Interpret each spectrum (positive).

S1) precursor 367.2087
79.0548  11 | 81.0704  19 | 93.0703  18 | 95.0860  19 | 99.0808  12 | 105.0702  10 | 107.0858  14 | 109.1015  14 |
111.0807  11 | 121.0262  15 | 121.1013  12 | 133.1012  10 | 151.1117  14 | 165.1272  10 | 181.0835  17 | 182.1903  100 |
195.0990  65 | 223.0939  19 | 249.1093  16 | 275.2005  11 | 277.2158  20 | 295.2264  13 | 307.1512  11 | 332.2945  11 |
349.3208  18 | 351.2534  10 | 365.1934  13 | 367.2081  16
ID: Tentative composition C18H32NaO6+. This scan alone may not settle the call. Confidence 0.79. RT = 260 s.
Fragment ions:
- 79.0548 = C6H7+
- 81.0704 = C6H9+
- 93.0703 = C7H9+
- 95.0860 = C7H11+
- 99.0808 = C6H11O+
- 105.0702 = C8H9+
- 107.0858 = C8H11+
- 109.1015 = C8H13+
- 111.0807 = C7H11O+
- 121.0262 = C5H6NaO2+
- 121.1013 = C9H13+
- 151.1117 = C10H15O+
- 165.1272 = C11H17O+
- 181.0835 = C8H14NaO3+
- 195.0990 = C9H16NaO3+
- 223.0939 = C10H16NaO4+
- 249.1093 = C12H18NaO4+
- 275.2005 = C18H27O2+ (H5NaO4 lost)
- 307.1512 = C15H24NaO5+ (C3H8O lost)
- 367.2081 = C18H32NaO6+ (precursor)

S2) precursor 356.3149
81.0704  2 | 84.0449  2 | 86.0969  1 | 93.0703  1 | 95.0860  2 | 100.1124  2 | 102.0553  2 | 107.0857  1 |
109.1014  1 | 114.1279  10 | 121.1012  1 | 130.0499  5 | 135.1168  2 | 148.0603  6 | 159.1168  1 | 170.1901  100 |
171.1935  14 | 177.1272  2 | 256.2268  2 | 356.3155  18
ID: Tentative composition C21H42NO3+. Confidence 0.73. RT = 260 s.
Fragment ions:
- 114.1279 = C7H16N+
- 130.0499 = C5H8NO3+
- 170.1901 = C11H24N+
- 356.3155 = C21H42NO3+ (precursor)

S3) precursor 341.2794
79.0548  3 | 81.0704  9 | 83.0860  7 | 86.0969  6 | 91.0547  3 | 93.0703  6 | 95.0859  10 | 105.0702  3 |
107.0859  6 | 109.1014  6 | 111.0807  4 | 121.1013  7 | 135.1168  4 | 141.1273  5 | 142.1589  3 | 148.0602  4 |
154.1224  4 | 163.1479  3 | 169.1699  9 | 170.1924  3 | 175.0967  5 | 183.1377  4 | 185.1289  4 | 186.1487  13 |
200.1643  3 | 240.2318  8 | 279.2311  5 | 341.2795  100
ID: Tentative composition C19H37N2O3+. This scan alone may not settle the call. Confidence 0.73. RT = 261 s.
Fragment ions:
- 79.0548 = C6H7+
- 81.0704 = C6H9+
- 83.0860 = C6H11+
- 86.0969 = C5H12N+
- 91.0547 = C7H7+
- 93.0703 = C7H9+
- 95.0859 = C7H11+
- 105.0702 = C8H9+
- 107.0859 = C8H11+
- 109.1014 = C8H13+
- 111.0807 = C7H11O+
- 121.1013 = C9H13+
- 135.1168 = C10H15+
- 141.1273 = C9H17O+
- 142.1589 = C9H20N+
- 154.1224 = C9H16NO+
- 163.1479 = C12H19+
- 169.1699 = C10H21N2+
- 183.1377 = C11H19O2+
- 185.1289 = C9H17N2O2+
- 186.1487 = C10H20NO2+
- 200.1643 = C11H22NO2+
- 240.2318 = C15H30NO+
- 279.2311 = C18H31O2+ (CH6N2O lost)
- 341.2795 = C19H37N2O3+ (precursor)

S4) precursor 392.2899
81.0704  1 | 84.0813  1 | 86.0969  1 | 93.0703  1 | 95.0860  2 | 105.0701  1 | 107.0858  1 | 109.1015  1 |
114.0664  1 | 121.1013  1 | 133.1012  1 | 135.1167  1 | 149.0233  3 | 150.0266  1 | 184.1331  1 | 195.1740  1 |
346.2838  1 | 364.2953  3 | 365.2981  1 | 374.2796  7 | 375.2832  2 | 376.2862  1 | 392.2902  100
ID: Tentative composition C22H38N3O3+. Confidence 0.76. RT = 261 s.
Fragment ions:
- 81.0704 = C6H9+
- 84.0813 = C5H10N+
- 86.0969 = C5H12N+
- 93.0703 = C7H9+
- 95.0860 = C7H11+
- 105.0701 = C8H9+
- 107.0858 = C8H11+
- 109.1015 = C8H13+
- 114.0664 = C4H8N3O+
- 121.1013 = C9H13+
- 135.1167 = C10H15+
- 149.0233 = C8H5O3+
- 184.1331 = C10H18NO2+
- 195.1740 = C13H23O+
- 346.2838 = C21H36N3O+ (CH2O2 lost)
- 364.2953 = C21H38N3O2+ (CO lost)
- 374.2796 = C22H36N3O2+ (H2O lost)
- 392.2902 = C22H38N3O3+ (precursor)

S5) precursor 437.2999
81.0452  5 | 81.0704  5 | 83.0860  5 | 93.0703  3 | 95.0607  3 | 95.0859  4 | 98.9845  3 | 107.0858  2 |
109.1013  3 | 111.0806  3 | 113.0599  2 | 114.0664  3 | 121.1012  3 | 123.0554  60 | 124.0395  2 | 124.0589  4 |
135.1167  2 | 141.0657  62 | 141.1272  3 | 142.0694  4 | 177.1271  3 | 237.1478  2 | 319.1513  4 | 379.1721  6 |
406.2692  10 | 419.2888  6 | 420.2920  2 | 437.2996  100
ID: Likely formula C24H40N2O5 ([M+H]+, ion C24H41N2O5+). Confidence 0.75. RT = 261 s.
Fragment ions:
- 81.0452 = C4H5N2+
- 81.0704 = C6H9+
- 83.0860 = C6H11+
- 93.0703 = C7H9+
- 95.0607 = C5H7N2+
- 95.0859 = C7H11+
- 109.1013 = C8H13+
- 111.0806 = C7H11O+
- 121.1012 = C9H13+
- 123.0554 = C6H7N2O+
- 141.0657 = C6H9N2O2+
- 141.1272 = C9H17O+
- 177.1271 = C12H17O+
- 419.2888 = C24H39N2O4+ (H2O lost)
- 437.2996 = C24H41N2O5+ (precursor)

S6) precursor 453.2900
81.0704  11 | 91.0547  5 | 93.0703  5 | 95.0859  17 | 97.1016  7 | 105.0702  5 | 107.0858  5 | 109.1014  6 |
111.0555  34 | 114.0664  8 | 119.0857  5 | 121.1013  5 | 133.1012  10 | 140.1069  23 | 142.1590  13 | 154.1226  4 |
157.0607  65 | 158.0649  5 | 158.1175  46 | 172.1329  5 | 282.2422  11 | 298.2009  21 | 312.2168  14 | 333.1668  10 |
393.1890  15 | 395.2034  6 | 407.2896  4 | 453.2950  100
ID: Small ions: 157.0607 C6H9N2O3+, 142.1590 C9H20N+, 121.1013 C9H13+, 119.0857 C9H11+, 111.0555 C5H7N2O+, 109.1014 C8H13+, 107.0858 C8H11+, 105.0702 C8H9+, 97.1016 C7H13+, 95.0859 C7H11+, 93.0703 C7H9+, 91.0547 C7H7+, 81.0704 C6H9+. RT = 264 s

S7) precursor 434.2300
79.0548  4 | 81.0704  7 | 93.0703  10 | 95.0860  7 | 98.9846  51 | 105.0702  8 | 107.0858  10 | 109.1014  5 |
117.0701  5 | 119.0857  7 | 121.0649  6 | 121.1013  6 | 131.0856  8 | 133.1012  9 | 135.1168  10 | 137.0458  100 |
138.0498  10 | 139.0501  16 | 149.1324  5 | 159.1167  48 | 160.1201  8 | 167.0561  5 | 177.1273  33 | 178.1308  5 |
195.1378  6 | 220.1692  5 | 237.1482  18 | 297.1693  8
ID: Small ions: 159.1167 C12H15+, 149.1324 C11H17+, 139.0501 C6H7N2O2+, 135.1168 C10H15+, 131.0856 C10H11+, 121.1013 C9H13+, 119.0857 C9H11+, 107.0858 C8H11+, 105.0702 C8H9+, 95.0860 C7H11+, 93.0703 C7H9+, 81.0704 C6H9+. RT = 264 s

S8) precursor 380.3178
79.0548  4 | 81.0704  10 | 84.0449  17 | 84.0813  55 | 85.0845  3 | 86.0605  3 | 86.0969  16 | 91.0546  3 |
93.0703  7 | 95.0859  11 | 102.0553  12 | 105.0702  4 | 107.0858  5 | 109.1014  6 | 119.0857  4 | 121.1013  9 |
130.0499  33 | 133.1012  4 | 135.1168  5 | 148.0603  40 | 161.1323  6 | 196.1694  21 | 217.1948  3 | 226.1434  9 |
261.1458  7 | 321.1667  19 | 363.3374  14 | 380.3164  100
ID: Small ions: 161.1323 C12H17+, 135.1168 C10H15+, 130.0499 C5H8NO3+, 121.1013 C9H13+, 119.0857 C9H11+, 109.1014 C8H13+, 107.0858 C8H11+, 105.0702 C8H9+, 102.0553 C4H8NO2+, 95.0859 C7H11+, 93.0703 C7H9+, 91.0546 C7H7+, 86.0969 C5H12N+, 86.0605 C4H8NO+, 84.0813 C5H10N+, 84.0449 C4H6NO+, 81.0704 C6H9+, 79.0548 C6H7+. RT = 265 s

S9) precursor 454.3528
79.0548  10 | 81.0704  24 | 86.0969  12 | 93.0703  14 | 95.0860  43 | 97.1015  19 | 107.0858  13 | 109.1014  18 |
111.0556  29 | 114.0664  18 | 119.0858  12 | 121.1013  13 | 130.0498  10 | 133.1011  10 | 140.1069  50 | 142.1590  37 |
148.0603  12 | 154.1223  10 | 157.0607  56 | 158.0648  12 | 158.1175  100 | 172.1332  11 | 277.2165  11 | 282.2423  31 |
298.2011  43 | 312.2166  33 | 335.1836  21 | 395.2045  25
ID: Small ions: 157.0607 C6H9N2O3+, 142.1590 C9H20N+, 130.0498 C5H8NO3+, 121.1013 C9H13+, 119.0858 C9H11+, 111.0556 C5H7N2O+, 109.1014 C8H13+, 107.0858 C8H11+, 97.1015 C7H13+, 95.0860 C7H11+, 93.0703 C7H9+, 86.0969 C5H12N+, 81.0704 C6H9+, 79.0548 C6H7+. RT = 265 s

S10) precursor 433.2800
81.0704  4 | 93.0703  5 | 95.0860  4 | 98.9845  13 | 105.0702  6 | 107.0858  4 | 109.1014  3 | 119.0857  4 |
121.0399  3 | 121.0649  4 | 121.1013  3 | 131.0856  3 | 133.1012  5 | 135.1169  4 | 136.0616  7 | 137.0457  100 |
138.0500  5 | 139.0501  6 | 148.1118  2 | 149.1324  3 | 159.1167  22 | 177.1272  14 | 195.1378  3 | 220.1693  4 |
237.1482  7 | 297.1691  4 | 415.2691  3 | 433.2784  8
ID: Likely formula C23H36N4O4 ([M+H]+, ion C23H37N4O4+). Confidence 0.75. RT = 266 s.
Fragment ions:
- 81.0704 = C6H9+
- 93.0703 = C7H9+
- 105.0702 = C8H9+
- 107.0858 = C8H11+
- 121.0649 = C8H9O+
- 135.1169 = C10H15+
- 136.0616 = C4H10NO4+
- 137.0457 = C5H5N4O+
- 159.1167 = C12H15+
- 177.1272 = C12H17O+
- 237.1482 = C14H21O3+
- 433.2784 = C23H37N4O4+ (precursor)

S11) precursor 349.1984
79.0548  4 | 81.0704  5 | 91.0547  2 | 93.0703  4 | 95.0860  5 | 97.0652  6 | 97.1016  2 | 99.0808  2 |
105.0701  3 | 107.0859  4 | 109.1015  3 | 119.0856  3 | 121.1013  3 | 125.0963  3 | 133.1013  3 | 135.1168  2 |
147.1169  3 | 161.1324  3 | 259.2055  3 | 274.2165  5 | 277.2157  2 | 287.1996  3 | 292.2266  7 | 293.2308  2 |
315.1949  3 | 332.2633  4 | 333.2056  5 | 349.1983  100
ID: Small ions: 161.1324 C12H17+, 147.1169 C11H15+, 135.1168 C10H15+, 121.1013 C9H13+, 119.0856 C9H11+, 109.1015 C8H13+, 107.0859 C8H11+, 105.0701 C8H9+, 97.1016 C7H13+, 97.0652 C6H9O+, 95.0860 C7H11+, 93.0703 C7H9+, 91.0547 C7H7+, 81.0704 C6H9+, 79.0548 C6H7+. RT = 268 s

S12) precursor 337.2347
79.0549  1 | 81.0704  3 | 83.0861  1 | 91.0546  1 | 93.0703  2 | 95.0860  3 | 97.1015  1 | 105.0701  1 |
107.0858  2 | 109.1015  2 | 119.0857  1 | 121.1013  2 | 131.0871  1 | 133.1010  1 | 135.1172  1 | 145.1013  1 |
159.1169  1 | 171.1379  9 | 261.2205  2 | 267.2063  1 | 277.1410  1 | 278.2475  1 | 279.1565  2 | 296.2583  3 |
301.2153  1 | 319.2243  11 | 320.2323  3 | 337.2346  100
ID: Tentatively the lipid FA 18:1;O2 (C18H34O4, [M+Na]+). Confidence 0.52. RT = 268 s.
Fragment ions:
- 79.0549 = C6H7+
- 81.0704 = C6H9+
- 83.0861 = C6H11+
- 91.0546 = C7H7+
- 93.0703 = C7H9+
- 95.0860 = C7H11+
- 97.1015 = C7H13+
- 105.0701 = C8H9+
- 107.0858 = C8H11+
- 109.1015 = C8H13+
- 119.0857 = C9H11+
- 121.1013 = C9H13+
- 135.1172 = C10H15+
- 145.1013 = C11H13+
- 159.1169 = C12H15+
- 171.1379 = C10H19O2+
- 279.1565 = C14H24NaO4+ (C4H10 lost)
- 319.2243 = C18H32NaO3+ (H2O lost)
- 337.2346 = C18H34NaO4+ (precursor)

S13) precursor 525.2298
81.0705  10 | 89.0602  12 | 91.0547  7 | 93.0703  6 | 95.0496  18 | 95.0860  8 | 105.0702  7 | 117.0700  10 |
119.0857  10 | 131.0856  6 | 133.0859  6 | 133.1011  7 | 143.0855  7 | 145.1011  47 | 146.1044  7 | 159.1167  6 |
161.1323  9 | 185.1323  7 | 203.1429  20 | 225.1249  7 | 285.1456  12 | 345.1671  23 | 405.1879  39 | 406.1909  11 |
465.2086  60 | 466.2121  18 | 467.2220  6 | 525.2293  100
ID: Likely formula C24H38O11 ([M+Na]+, ion C24H38NaO11+). Confidence 0.76. RT = 269 s.
Fragment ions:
- 81.0705 = C6H9+
- 89.0602 = C4H9O2+
- 91.0547 = C7H7+
- 93.0703 = C7H9+
- 95.0496 = C6H7O+
- 95.0860 = C7H11+
- 105.0702 = C8H9+
- 117.0700 = C9H9+
- 119.0857 = C9H11+
- 131.0856 = C10H11+
- 143.0855 = C11H11+
- 145.1011 = C11H13+
- 159.1167 = C12H15+
- 161.1323 = C12H17+
- 185.1323 = C14H17+
- 203.1429 = C14H19O+
- 225.1249 = C14H18NaO+
- 285.1456 = C16H22NaO3+
- 345.1671 = C18H26NaO5+
- 405.1879 = C20H30NaO7+
- 465.2086 = C22H34NaO9+ (C2H4O2 lost)
- 525.2293 = C24H38NaO11+ (precursor)

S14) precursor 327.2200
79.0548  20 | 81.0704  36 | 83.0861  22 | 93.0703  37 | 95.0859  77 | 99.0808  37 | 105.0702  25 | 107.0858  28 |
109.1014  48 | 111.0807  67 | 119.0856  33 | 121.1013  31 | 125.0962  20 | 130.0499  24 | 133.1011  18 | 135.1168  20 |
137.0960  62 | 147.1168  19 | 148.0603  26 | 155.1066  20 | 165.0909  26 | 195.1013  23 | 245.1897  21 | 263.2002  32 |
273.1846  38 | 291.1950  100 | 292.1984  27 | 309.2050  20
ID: Small ions: 147.1168 C11H15+, 135.1168 C10H15+, 121.1013 C9H13+, 119.0856 C9H11+, 109.1014 C8H13+, 107.0858 C8H11+, 105.0702 C8H9+, 95.0859 C7H11+, 93.0703 C7H9+, 83.0861 C6H11+, 81.0704 C6H9+, 79.0548 C6H7+. RT = 269 s

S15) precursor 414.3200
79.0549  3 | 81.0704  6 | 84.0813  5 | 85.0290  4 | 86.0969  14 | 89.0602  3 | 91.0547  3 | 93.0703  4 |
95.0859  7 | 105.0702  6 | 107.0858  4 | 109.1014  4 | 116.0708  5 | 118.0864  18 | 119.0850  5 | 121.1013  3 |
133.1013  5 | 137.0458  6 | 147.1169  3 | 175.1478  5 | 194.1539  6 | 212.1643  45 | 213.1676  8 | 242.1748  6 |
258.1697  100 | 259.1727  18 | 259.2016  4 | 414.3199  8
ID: Tentative composition C23H44NO5+. The call may need more than this one scan. Confidence 0.53. RT = 270 s.
Fragment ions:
- 81.0704 = C6H9+
- 84.0813 = C5H10N+
- 86.0969 = C5H12N+
- 93.0703 = C7H9+
- 95.0859 = C7H11+
- 105.0702 = C8H9+
- 116.0708 = C5H10NO2+
- 118.0864 = C5H12NO2+
- 119.0850 = C9H11+
- 175.1478 = C13H19+
- 194.1539 = C12H20NO+
- 212.1643 = C12H22NO2+
- 242.1748 = C13H24NO3+
- 258.1697 = C13H24NO4+
- 414.3199 = C23H44NO5+ (precursor)

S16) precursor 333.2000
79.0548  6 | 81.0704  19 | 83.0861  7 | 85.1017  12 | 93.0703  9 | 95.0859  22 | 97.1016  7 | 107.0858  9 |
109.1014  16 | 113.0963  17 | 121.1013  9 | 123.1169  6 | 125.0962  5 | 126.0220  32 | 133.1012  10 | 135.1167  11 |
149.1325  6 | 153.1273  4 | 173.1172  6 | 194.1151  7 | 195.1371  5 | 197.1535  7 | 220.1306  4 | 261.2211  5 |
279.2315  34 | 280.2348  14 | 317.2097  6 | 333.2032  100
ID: Small ions: 149.1325 C11H17+, 135.1167 C10H15+, 123.1169 C9H15+, 121.1013 C9H13+, 109.1014 C8H13+, 107.0858 C8H11+, 97.1016 C7H13+, 95.0859 C7H11+, 93.0703 C7H9+, 85.1017 C6H13+, 83.0861 C6H11+, 81.0704 C6H9+, 79.0548 C6H7+. RT = 270 s

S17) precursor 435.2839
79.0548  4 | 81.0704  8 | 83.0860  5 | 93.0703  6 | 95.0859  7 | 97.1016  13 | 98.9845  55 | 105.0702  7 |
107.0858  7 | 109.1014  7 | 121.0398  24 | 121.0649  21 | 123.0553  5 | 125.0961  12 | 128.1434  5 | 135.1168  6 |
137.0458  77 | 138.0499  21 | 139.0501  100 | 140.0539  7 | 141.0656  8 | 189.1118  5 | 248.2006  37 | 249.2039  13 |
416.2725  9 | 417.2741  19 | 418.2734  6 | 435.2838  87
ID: Losses from the precursor: H2O to 417.2741. Small ions: 141.0656 C6H9N2O2+, 139.0501 C6H7N2O2+, 135.1168 C10H15+, 128.1434 C8H18N+, 109.1014 C8H13+, 107.0858 C8H11+, 105.0702 C8H9+, 97.1016 C7H13+, 95.0859 C7H11+, 93.0703 C7H9+, 83.0860 C6H11+, 81.0704 C6H9+. RT = 271 s

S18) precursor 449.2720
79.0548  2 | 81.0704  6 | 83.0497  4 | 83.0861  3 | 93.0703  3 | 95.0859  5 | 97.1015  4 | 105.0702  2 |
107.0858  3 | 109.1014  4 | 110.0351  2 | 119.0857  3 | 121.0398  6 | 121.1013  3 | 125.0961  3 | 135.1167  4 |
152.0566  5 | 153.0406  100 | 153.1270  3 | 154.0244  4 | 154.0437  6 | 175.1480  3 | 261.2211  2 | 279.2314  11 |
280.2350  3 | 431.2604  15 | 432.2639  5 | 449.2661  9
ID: Small ions: 95.0859 C7H11+, 81.0704 C6H9+. RT = 271 s

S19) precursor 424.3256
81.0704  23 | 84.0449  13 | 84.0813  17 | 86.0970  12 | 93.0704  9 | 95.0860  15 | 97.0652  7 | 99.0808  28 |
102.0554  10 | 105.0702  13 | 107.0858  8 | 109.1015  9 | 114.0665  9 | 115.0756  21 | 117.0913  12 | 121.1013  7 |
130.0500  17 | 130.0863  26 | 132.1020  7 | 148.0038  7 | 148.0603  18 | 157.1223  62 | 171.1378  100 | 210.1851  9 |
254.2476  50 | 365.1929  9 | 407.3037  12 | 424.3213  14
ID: Tentative composition C21H46NO7+. Confidence 0.76. RT = 271 s.
Fragment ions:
- 81.0704 = C6H9+
- 93.0704 = C7H9+
- 95.0860 = C7H11+
- 97.0652 = C6H9O+
- 99.0808 = C6H11O+
- 105.0702 = C8H9+
- 107.0858 = C8H11+
- 109.1015 = C8H13+
- 115.0756 = C6H11O2+
- 117.0913 = C6H13O2+
- 121.1013 = C9H13+
- 157.1223 = C9H17O2+
- 171.1378 = C10H19O2+
- 210.1851 = C13H24NO+
- 407.3037 = C21H43O7+ (NH3 lost)

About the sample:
Species: Homo sapiens
Acquired on: Q Exactive
Preparation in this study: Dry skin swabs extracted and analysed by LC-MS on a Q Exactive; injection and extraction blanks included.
Sample metadata: time: 12 days since placement; clinical group: post rupture; material: skin swab, left hip (dry swab)
Dataset: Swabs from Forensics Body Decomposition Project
